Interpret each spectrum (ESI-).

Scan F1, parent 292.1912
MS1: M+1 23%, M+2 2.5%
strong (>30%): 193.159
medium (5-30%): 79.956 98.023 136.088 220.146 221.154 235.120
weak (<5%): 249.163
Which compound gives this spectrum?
Ion C17H26NO3-, likely [M-H]- of C17H27NO3; structure open. RT = 1385 s Collision energy 35.

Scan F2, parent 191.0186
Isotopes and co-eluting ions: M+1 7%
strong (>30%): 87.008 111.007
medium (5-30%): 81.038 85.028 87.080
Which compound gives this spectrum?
Tentative composition C6H7O7-. This scan alone may not settle the call. RT = 1388 s Collision energy 35.

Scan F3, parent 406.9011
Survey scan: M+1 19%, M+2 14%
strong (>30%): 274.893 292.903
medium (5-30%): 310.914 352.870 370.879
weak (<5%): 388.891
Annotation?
Reads as inorganic or metal-containing ion. RT = 1389 s Collision energy 35.

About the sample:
Species: Mus musculus
MS platform: Thermo Q Exactive Orbitrap
Sample: material: placenta; genotype: wild type; method: HILIC, polarity switching, 13C-glucose tracing; chromatography: HILIC; SeQuant ZIC-HILIC (150 x 2.1mm,5um)
Data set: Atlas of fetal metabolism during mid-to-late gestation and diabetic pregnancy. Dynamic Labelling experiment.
